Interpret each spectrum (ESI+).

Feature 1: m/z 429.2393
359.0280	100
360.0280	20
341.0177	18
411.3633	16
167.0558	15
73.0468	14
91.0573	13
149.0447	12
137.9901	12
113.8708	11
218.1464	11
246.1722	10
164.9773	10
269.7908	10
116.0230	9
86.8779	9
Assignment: Reads as siloxane background ion. Estimated probability 0.95. Retention time: 1103 s.

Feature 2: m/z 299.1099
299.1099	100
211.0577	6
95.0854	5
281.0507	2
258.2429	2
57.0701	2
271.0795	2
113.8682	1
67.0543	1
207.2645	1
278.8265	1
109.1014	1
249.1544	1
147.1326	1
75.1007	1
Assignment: [M+Na]+ of C12H20O7; best candidate, uncertain: Triethyl citrate, CCOC(=O)CC(O)(CC(=O)OCC)C(=O)OCC. The call may need more than this one scan. Estimated probability 0.51. Retention time: 1142 s.
Peak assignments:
57.0701 C4H9+
67.0543 C5H7+
95.0854 C7H11+
109.1014 C8H13+
211.0577 C8H12NaO5+
271.0795 C10H16NaO7+
299.1099 precursor
Possible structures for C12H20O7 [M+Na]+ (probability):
0.51 Triethyl citrate, CCOC(=O)CC(O)(CC(=O)OCC)C(=O)OCC
0.49 none of these

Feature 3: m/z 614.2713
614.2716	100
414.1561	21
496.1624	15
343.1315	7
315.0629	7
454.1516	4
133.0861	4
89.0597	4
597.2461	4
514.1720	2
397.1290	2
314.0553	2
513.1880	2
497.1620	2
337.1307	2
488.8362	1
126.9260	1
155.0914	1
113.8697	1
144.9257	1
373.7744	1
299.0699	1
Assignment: Mass differences fit NH3 to 597.2461. Small ions: 133.0861 C6H13O3+, 89.0597 C4H9O2+. Often a marker: 133.0861 (polyethylene glycol unit), 89.0597 (polyethylene glycol unit); isomers are possible. No formula scored well. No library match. Retention time: 1165 s.

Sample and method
Organism or sample type: Micromonospora chokoriensis
Mass spectrometer: Q Exactive
Preparation in this study: Bligh and Dyer liquid-liquid extraction of agar-grown cultures; dried lower layer reconstituted in methanol; LC-MS/MS on Q Exactive.
Run details: extract: Bligh and Dyer extraction, lower layer, methanol reconstituted; medium: A1 agar; method: Q Exactive
Study: Micromonospora DesFerrioxamines
Keywords: Micromonospora, Desferrioxamine, Ferrioxamine
